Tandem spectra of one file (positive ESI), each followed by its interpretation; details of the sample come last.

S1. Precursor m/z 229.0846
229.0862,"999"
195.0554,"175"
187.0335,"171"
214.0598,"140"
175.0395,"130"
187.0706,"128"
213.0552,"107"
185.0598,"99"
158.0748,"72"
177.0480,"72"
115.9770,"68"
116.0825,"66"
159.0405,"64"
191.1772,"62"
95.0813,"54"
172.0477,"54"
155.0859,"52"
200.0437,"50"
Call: The ion is C14H13O3+. This scan alone may not settle the call. RT 5.1 min.

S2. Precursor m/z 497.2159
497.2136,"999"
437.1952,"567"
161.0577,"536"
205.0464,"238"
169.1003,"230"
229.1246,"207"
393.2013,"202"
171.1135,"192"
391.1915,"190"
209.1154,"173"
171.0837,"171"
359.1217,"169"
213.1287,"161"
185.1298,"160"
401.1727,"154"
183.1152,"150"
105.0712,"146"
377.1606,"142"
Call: Ion formula probably C28H33O8+. Estimated probability 0.60. RT 5.1 min.
Peak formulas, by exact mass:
  497.2136 precursor
  437.1952 C26H29O6+ loss of C2H4O2
  401.1727 C26H25O4+ loss of C2H8O4
  393.2013 C25H29O4+ loss of C3H4O4
  209.1154 C12H17O3+
  205.0464 C11H9O4+
  185.1298 C14H17+
  183.1152 C14H15+
  169.1003 C13H13+
  161.0577 C10H9O2+

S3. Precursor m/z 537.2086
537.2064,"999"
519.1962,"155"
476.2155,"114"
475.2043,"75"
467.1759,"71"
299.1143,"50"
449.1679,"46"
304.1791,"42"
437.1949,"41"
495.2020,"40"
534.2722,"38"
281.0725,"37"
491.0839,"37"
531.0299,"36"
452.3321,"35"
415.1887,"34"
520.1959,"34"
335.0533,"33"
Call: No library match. Tentative formulas, best first: C25H33N2O11+ (score 0.21, explains 70%). Neutral losses: H2O to 519.1962. RT 5.1 min.

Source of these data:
Sample origin: Citrus sinensis
Acquired on: maXis 4G
Preparation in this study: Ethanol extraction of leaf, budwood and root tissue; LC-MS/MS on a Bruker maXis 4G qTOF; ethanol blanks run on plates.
Sample: genotype: rootstock Swingle; extract: ethanol; strain: Valencia scion; disease rating: 3; setting: orchard grove; material: Budwood
Data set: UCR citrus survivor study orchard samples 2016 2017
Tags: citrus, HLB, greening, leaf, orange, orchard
